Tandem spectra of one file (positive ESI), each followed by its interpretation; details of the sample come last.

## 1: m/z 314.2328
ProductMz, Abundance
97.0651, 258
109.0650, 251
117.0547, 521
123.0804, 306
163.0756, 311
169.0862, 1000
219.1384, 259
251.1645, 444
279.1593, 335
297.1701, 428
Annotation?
Likely formula C17H28O4 ([M+NH4]+, ion C17H32NO4+). Confidence 0.84. It comes off at 7.2 min.
Annotated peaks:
97.0651 C6H9O+
109.0650 C7H9O+
117.0547 C5H9O3+ loss of C12H23NO
163.0756 C10H11O2+ loss of C7H21NO2
169.0862 C9H13O3+ loss of C8H19NO
219.1384 C14H19O2+ loss of C3H13NO2
251.1645 C15H23O3+ loss of C2H9NO

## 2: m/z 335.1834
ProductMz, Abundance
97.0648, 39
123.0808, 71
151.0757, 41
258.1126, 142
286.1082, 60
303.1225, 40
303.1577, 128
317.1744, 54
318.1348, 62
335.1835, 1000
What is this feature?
Likely formula C17H28O5 ([M+Na]+, ion C17H28NaO5+). This ion alone may not settle the call. Confidence 0.73. It comes off at 7.0 min.
Annotated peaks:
97.0648 C6H9O+
151.0757 C9H11O2+ loss of C8H17NaO3
303.1577 C16H24NaO4+ loss of CH4O
335.1835 C17H28NaO5+ precursor

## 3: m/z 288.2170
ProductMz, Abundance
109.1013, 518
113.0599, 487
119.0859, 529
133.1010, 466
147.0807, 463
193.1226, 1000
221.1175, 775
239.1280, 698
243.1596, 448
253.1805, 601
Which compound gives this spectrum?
Tentative composition C15H30NO4+. Confidence 0.78. It comes off at 7.2 min.
Annotated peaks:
109.1013 C8H13+ loss of C7H17NO4
113.0599 C6H9O2+ loss of C9H21NO2
119.0859 C9H11+ loss of C6H19NO4
147.0807 C10H11O+ loss of C5H19NO3
193.1226 C12H17O2+ loss of C3H13NO2
243.1596 C13H23O4+ loss of C2H7N
253.1805 C15H25O3+ loss of H2O + NH3

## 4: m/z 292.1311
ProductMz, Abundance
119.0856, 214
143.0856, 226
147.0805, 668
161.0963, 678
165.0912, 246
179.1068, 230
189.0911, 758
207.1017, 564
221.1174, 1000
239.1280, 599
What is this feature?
Tentative formulas, best first: C12H23NO5P+ (100% of fragment height); C17H19NNaO2+ (100% of fragment height). The first would be C12H22NO5P as [M+H]+. Under C12H23NO5P+: main product ions: 189.0911 C12H13O2+, 179.1068 C11H15O2+, 165.0912 C10H13O2+, 161.0963 C11H13O+, 147.0805 C10H11O+, 143.0856 C11H11+, 119.0856 C9H11+. It comes off at 7.0 min.

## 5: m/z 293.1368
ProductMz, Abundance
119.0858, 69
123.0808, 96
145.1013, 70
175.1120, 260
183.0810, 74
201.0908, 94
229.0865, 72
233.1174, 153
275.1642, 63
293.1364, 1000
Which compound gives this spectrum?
Low-mass fragments fit 145.1013 C11H13+, 119.0858 C9H11+. It comes off at 7.4 min.

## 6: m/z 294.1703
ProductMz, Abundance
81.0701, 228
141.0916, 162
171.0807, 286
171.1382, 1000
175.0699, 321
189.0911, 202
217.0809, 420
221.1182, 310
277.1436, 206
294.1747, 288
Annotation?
Tentative composition C16H24NO4+. Confidence 0.83. It comes off at 7.4 min.
Annotated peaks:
81.0701 C6H9+
141.0916 C8H13O2+ loss of C8H11NO2
171.1382 C10H19O2+ loss of C6H5NO2
189.0911 C12H13O2+ loss of C4H11NO2
221.1182 C13H17O3+ loss of C3H7NO
277.1436 C16H21O4+ loss of NH3

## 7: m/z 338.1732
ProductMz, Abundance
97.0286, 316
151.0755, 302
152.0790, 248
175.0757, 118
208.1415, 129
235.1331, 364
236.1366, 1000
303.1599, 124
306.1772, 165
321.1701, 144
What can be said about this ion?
Low-mass fragments fit 151.0755 C9H11O2+, 97.0286 C5H5O2+. It comes off at 7.6 min.

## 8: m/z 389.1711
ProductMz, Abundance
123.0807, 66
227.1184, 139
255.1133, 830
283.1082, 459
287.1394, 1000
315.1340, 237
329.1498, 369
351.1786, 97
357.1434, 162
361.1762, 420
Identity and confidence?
Likely formula C20H24N2O6 ([M+H]+, ion C20H25N2O6+). Confidence 0.89. It comes off at 7.6 min.
Annotated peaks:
227.1184 C14H15N2O+ loss of C6H10O5
255.1133 C15H15N2O2+ loss of C5H10O4
283.1082 C16H15N2O3+ loss of C4H10O3
287.1394 C16H19N2O3+ loss of C4H6O3
315.1340 C17H19N2O4+ loss of C3H6O2
329.1498 C18H21N2O4+ loss of C2H4O2
361.1762 C19H25N2O5+ loss of CO

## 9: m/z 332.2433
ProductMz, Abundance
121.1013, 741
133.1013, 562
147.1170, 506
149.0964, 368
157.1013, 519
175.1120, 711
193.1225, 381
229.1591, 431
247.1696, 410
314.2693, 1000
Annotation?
Tentative composition C17H34NO5+. This ion alone may not settle the call. Confidence 0.66. It comes off at 7.0 min.
Annotated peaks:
147.1170 C11H15+ loss of C6H19NO5
149.0964 C10H13O+ loss of C7H21NO4
157.1013 C12H13+ loss of C5H21NO5
175.1120 C12H15O+ loss of C5H19NO4
229.1591 C16H21O+ loss of CH13NO4
247.1696 C16H23O2+ loss of CH11NO3

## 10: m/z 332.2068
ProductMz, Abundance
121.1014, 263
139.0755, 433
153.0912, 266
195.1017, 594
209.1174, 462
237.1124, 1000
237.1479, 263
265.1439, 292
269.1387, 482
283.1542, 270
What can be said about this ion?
Likely formula C16H26O6 ([M+NH4]+, ion C16H30NO6+). This scan alone may not settle the call. Confidence 0.92. It comes off at 6.9 min.
Annotated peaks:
139.0755 C8H11O2+ loss of C8H19NO4
153.0912 C9H13O2+ loss of C7H17NO4
237.1124 C13H17O4+ loss of C3H13NO2
237.1479 C14H21O3+ loss of C2H9NO3
265.1439 C15H21O4+ loss of CH9NO2
269.1387 C14H21O5+ loss of C2H9NO
283.1542 C15H23O5+ loss of CH7NO

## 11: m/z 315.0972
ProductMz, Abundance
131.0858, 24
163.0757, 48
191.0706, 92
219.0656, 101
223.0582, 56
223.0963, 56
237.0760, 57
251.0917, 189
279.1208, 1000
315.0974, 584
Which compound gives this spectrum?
Likely formula C13H21ClO5 ([M+Na]+, ion C13H21ClNaO5+). This ion alone may not settle the call. Confidence 0.84. It comes off at 7.6 min.
Annotated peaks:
163.0757 C10H11O2+ loss of C3H10ClNaO3
223.0582 C9H12NaO5+ loss of C4H9Cl
279.1208 C13H20NaO5+ loss of HCl
315.0974 C13H21ClNaO5+ precursor

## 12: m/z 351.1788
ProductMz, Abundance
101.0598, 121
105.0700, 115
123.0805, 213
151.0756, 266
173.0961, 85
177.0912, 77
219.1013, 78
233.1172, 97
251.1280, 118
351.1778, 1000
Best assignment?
Likely formula C17H28O6 ([M+Na]+, ion C17H28NaO6+). This ion alone may not settle the call. Confidence 0.73. It comes off at 7.0 min.
Annotated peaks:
101.0598 C5H9O2+
105.0700 C8H9+
151.0756 C9H11O2+
173.0961 C12H13O+ loss of C5H15NaO5
177.0912 C11H13O2+ loss of C6H15NaO4
233.1172 C14H17O3+ loss of C3H11NaO3
251.1280 C14H19O4+ loss of C3H9NaO2
351.1778 C17H28NaO6+ precursor

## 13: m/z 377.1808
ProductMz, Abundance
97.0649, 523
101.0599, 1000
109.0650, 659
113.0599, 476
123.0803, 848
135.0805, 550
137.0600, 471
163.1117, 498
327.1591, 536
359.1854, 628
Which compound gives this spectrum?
Tentative composition C17H29O9+. Confidence 0.57. It comes off at 7.5 min.
Annotated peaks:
97.0649 C6H9O+
101.0599 C5H9O2+
109.0650 C7H9O+
113.0599 C6H9O2+
135.0805 C9H11O+
137.0600 C8H9O2+
163.1117 C11H15O+

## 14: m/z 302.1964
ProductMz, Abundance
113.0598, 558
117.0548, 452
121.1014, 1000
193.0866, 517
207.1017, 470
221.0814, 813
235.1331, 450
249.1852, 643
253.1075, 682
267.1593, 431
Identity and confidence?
Tentative composition C15H28NO5+. Confidence 0.85. It comes off at 7.1 min.
Annotated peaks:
113.0598 C6H9O2+ loss of C9H19NO3
117.0548 C5H9O3+ loss of C10H19NO2
207.1017 C12H15O3+ loss of C3H13NO2
235.1331 C14H19O3+ loss of CH9NO2
267.1593 C15H23O4+ loss of H2O + NH3
Structure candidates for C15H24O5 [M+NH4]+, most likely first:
Dihydroartemisinin, CC1CCC2C(C)C(O)OC3OC4(C)CCC1C32OO4: 0.06
CC1CCC2C(C)C(=O)OC3OC(C)(O)CCC1C32O: 0.04
none of these: 0.90

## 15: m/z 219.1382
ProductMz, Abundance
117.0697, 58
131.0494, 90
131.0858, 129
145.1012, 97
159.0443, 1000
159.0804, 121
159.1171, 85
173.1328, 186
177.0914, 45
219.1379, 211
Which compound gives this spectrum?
Composition C14H19O2+; not identified further. Much of the strong signal is not assigned to this ion. It comes off at 7.3 min.

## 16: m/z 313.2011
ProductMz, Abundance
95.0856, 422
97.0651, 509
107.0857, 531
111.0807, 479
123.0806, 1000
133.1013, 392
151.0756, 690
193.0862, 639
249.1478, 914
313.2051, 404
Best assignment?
Likely formula C17H28O5 ([M+H]+, ion C17H29O5+). Confidence 0.84. It comes off at 7.4 min.
Annotated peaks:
95.0856 C7H11+
97.0651 C6H9O+
107.0857 C8H11+
111.0807 C7H11O+
151.0756 C9H11O2+ loss of C8H18O3
Structure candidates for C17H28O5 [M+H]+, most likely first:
Arteether, CCOC1OC2OC3(C)CCC4C(C)CCC(C1C)C24OO3: 0.45
Methynolide, CCC1OC(=O)C(C)C(O)C(C)CC(C)C(=O)C=CC1(C)O: 0.05
CCC=CC=CCCC1(OC)CCC(C(C)C(=O)OC)OO1: 0.05
none of these: 0.45

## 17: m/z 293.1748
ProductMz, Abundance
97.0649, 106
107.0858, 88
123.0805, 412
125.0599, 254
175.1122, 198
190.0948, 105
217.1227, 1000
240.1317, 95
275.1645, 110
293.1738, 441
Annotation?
Composition C17H25O4+; not identified further. This scan alone may not settle the call. Confidence 0.97. It comes off at 7.2 min.
Annotated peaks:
97.0649 C6H9O+ loss of C11H16O3
107.0858 C8H11+ loss of C9H14O4
125.0599 C7H9O2+ loss of C10H16O2
175.1122 C12H15O+ loss of C5H10O3
217.1227 C14H17O2+ loss of C3H8O2
275.1645 C17H23O3+ loss of H2O
293.1738 C17H25O4+ precursor

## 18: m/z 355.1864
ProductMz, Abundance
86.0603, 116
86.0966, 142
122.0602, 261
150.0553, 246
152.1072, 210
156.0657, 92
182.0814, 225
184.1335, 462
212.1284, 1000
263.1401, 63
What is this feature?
Tentative composition C17H27N2O6+. Confidence 0.54. It comes off at 7.2 min.
Annotated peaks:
86.0603 C4H8NO+
86.0966 C5H12N+
122.0602 C7H8NO+
150.0553 C8H8NO2+
152.1072 C9H14NO+
156.0657 C7H10NO3+ loss of C10H17NO3
182.0814 C9H12NO3+ loss of C8H15NO3
184.1335 C10H18NO2+ loss of C7H9NO4
212.1284 C11H18NO3+ loss of C6H9NO3
263.1401 C14H19N2O3+ loss of C3H8O3

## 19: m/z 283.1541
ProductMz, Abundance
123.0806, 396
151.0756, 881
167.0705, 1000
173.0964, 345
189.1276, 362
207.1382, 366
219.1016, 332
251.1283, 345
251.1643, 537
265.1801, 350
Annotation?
Likely formula C15H22O5 ([M+H]+, ion C15H23O5+). Confidence 0.83. It comes off at 7.0 min.
Annotated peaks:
151.0756 C9H11O2+ loss of C6H12O3
167.0705 C9H11O3+ loss of C6H12O2
173.0964 C12H13O+ loss of C3H10O4
189.1276 C13H17O+ loss of C2H6O4
207.1382 C13H19O2+ loss of C2H4O3
219.1016 C13H15O3+ loss of C2H8O2
251.1283 C14H19O4+ loss of CH4O

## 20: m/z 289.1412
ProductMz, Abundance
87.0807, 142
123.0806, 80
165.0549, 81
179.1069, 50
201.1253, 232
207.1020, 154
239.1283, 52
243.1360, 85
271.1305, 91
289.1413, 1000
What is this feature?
Tentative composition C15H22NaO4+. Confidence 0.81. It comes off at 6.9 min.
Annotated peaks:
87.0807 C5H11O+
165.0549 C9H9O3+ loss of C6H13NaO
179.1069 C11H15O2+ loss of C4H7NaO2
201.1253 C12H18NaO+ loss of C3H4O3
207.1020 C12H15O3+ loss of C3H7NaO
239.1283 C13H19O4+ loss of C2H3Na
243.1360 C14H20NaO2+ loss of CH2O2
271.1305 C15H20NaO3+ loss of H2O
289.1413 C15H22NaO4+ precursor

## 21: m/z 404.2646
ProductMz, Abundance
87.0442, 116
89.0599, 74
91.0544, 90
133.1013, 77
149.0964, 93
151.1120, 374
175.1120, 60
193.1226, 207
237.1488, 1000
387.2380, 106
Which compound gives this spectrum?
Likely formula C20H34O7 ([M+NH4]+, ion C20H38NO7+). Much of the strong signal is not assigned to this ion. It comes off at 7.5 min.

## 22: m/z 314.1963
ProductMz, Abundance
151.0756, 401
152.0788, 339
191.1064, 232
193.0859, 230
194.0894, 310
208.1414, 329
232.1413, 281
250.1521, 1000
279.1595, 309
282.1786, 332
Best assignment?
Likely formula C16H24O5 ([M+NH4]+, ion C16H28NO5+). This scan alone may not settle the call. Confidence 0.91. It comes off at 7.1 min.
Annotated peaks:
151.0756 C9H11O2+ loss of C7H17NO3
279.1595 C16H23O4+ loss of H2O + NH3

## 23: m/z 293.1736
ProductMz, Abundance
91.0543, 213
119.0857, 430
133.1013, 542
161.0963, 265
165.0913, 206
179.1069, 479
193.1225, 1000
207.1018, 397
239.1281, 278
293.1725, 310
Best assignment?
Low-mass fragments fit 165.0913 C10H13O2+, 119.0857 C9H11+, 91.0543 C7H7+. Possible markers: 91.0543 (benzyl or tropylium). It comes off at 7.6 min.

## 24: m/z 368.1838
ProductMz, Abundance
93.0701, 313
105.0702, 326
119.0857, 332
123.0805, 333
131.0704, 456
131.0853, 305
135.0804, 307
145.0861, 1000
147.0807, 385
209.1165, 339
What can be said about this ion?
Tentative composition C17H31KNO5+. This ion alone may not settle the call. Confidence 0.66. It comes off at 7.7 min.
Annotated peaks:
93.0701 C7H9+
105.0702 C8H9+
119.0857 C9H11+
131.0704 C6H11O3+
131.0853 C10H11+
135.0804 C9H11O+
145.0861 C7H13O3+
147.0807 C10H11O+
209.1165 C12H17O3+ loss of C5H14KNO2

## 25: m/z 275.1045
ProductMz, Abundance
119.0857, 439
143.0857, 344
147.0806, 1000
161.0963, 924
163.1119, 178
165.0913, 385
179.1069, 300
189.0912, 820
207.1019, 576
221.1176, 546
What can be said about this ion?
Tentative composition C13H20ClO4+. Confidence 0.53. It comes off at 7.0 min.
Annotated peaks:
119.0857 C9H11+ loss of C4H9ClO4
143.0857 C11H11+ loss of C2H9ClO4
147.0806 C10H11O+ loss of C3H9ClO3
161.0963 C11H13O+ loss of C2H7ClO3
163.1119 C11H15O+ loss of C2H5ClO3
165.0913 C10H13O2+ loss of C3H7ClO2
179.1069 C11H15O2+ loss of C2H5ClO2
189.0912 C12H13O2+ loss of CH7ClO2
207.1019 C12H15O3+ loss of CH5ClO
221.1176 C13H17O3+ loss of H3ClO

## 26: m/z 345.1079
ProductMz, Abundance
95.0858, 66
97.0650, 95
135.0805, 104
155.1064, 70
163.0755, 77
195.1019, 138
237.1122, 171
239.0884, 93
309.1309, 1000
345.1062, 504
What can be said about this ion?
Losses from the precursor: HCl to 309.1309. Low-mass fragments fit 155.1064 C9H15O2+, 135.0805 C9H11O+, 97.0650 C6H9O+, 95.0858 C7H11+. It comes off at 7.7 min.

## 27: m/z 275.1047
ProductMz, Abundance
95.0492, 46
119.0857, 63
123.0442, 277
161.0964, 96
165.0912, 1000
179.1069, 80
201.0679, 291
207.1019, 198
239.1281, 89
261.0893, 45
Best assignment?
Likely formula C13H19ClO4 ([M+H]+, ion C13H20ClO4+). Confidence 0.85. It comes off at 7.7 min.
Annotated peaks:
95.0492 C6H7O+ loss of C7H13ClO3
119.0857 C9H11+ loss of C4H9ClO4
123.0442 C7H7O2+ loss of C6H13ClO2
161.0964 C11H13O+ loss of C2H7ClO3
165.0912 C10H13O2+ loss of C3H7ClO2
179.1069 C11H15O2+ loss of C2H5ClO2
201.0679 C10H14ClO2+ loss of C3H6O2
207.1019 C12H15O3+ loss of CH5ClO
239.1281 C13H19O4+ loss of HCl
261.0893 C12H18ClO4+ loss of CH2

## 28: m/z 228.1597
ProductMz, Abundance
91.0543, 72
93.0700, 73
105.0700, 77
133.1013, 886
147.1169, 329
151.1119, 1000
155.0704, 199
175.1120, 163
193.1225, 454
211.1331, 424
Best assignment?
[M+NH4]+ of C12H18O3, probably Jasmonic acid, CCC=CCC1C(=O)CCC1CC(=O)O. Confidence 0.71. It comes off at 6.9 min.
Annotated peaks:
91.0543 C7H7+ loss of C5H15NO3
93.0700 C7H9+ loss of C5H13NO3
105.0700 C8H9+ loss of C4H13NO3
147.1169 C11H15+ loss of CH7NO3
151.1119 C10H15O+ (piece *C1CCC(=O)C1CC=CCC)
155.0704 C8H11O3+ (piece *CC1C(=O)CCC1CC(=O)O)
175.1120 C12H15O+ loss of 2 H2O + NH3
193.1225 C12H17O2+ loss of H2O + NH3
211.1331 C12H19O3+ loss of NH3
Structure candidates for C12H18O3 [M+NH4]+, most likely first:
Jasmonic acid, CCC=CCC1C(=O)CCC1CC(=O)O: 0.71
none of these: 0.29

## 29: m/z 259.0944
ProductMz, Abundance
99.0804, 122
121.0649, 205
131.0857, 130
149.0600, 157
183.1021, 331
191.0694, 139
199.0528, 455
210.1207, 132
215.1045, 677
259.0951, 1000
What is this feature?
Tentative composition C13H16NaO4+. Confidence 0.56. It comes off at 7.7 min.
Annotated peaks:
99.0804 C6H11O+ loss of C7H5NaO3
121.0649 C8H9O+ loss of C5H7NaO3
131.0857 C10H11+ loss of C3H5NaO4
149.0600 C9H9O2+ loss of C4H7NaO2
183.1021 C10H15O3+ loss of C3HNaO
215.1045 C12H16NaO2+ loss of CO2
259.0951 C13H16NaO4+ precursor

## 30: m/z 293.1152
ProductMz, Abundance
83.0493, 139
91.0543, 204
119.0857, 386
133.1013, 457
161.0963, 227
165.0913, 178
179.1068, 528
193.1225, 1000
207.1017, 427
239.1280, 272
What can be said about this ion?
Tentative composition C13H22ClO5+. Confidence 0.75. It comes off at 7.6 min.
Annotated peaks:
83.0493 C5H7O+
91.0543 C7H7+
119.0857 C9H11+ loss of C4H11ClO5
161.0963 C11H13O+ loss of C2H9ClO4
165.0913 C10H13O2+ loss of C3H9ClO3
179.1068 C11H15O2+ loss of C2H7ClO3
193.1225 C12H17O2+ loss of CH5ClO3
207.1017 C12H15O3+ loss of CH7ClO2
239.1280 C13H19O4+ loss of H3ClO

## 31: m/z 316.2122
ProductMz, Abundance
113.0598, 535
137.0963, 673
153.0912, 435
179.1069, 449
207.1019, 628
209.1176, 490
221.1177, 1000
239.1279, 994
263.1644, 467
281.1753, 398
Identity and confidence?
Likely formula C16H26O5 ([M+NH4]+, ion C16H30NO5+). This scan alone may not settle the call. Confidence 0.92. It comes off at 7.4 min.
Annotated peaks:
113.0598 C6H9O2+
137.0963 C9H13O+ loss of C7H17NO4
153.0912 C9H13O2+ loss of C7H17NO3
221.1177 C13H17O3+ loss of C3H13NO2
239.1279 C13H19O4+ loss of C3H11NO
263.1644 C16H23O3+ loss of 2 H2O + NH3
281.1753 C16H25O4+ loss of H2O + NH3

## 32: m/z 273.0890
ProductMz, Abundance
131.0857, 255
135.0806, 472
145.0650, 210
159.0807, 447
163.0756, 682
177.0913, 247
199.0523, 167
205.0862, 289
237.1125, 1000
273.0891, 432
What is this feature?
Tentative composition C14H18KO3+. This ion alone may not settle the call. Confidence 0.89. It comes off at 7.4 min.
Annotated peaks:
131.0857 C10H11+ loss of C4H7KO3
135.0806 C9H11O+ loss of C5H7KO2
145.0650 C10H9O+ loss of C4H9KO2
159.0807 C11H11O+ loss of C3H7KO2
163.0756 C10H11O2+ loss of C4H7KO
177.0913 C11H13O2+ loss of C3H5KO
199.0523 C11H12KO+ loss of C3H6O2
205.0862 C12H13O3+ loss of C2H5K
273.0891 C14H18KO3+ precursor

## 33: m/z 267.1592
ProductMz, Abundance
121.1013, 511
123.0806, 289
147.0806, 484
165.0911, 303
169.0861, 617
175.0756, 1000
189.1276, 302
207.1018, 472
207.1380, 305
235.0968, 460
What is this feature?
Composition C15H23O4+; not identified further. Confidence 1.00. It comes off at 7.1 min.
Annotated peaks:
147.0806 C10H11O+ loss of C5H12O3
165.0911 C10H13O2+ loss of C5H10O2
169.0861 C9H13O3+ loss of C6H10O
189.1276 C13H17O+ loss of C2H6O3
207.1018 C12H15O3+ loss of C3H8O
207.1380 C13H19O2+ loss of C2H4O2

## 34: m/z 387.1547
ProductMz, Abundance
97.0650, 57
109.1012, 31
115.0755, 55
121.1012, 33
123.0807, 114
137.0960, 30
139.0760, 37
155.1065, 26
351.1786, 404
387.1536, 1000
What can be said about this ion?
Losses from the precursor: HCl to 351.1786. Low-mass fragments fit 155.1065 C9H15O2+, 139.0760 C8H11O2+, 137.0960 C9H13O+, 115.0755 C6H11O2+, 109.1012 C8H13+, 97.0650 C6H9O+. It comes off at 7.5 min.

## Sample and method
Sample origin: Pseudo-nitzschia cuspidata
Acquired on: Q Exactive
Treatment: jasmonic acid
Method: Q Exactive
Dataset: 220420 PcuspJA EnvMetabOrbi
MassIVE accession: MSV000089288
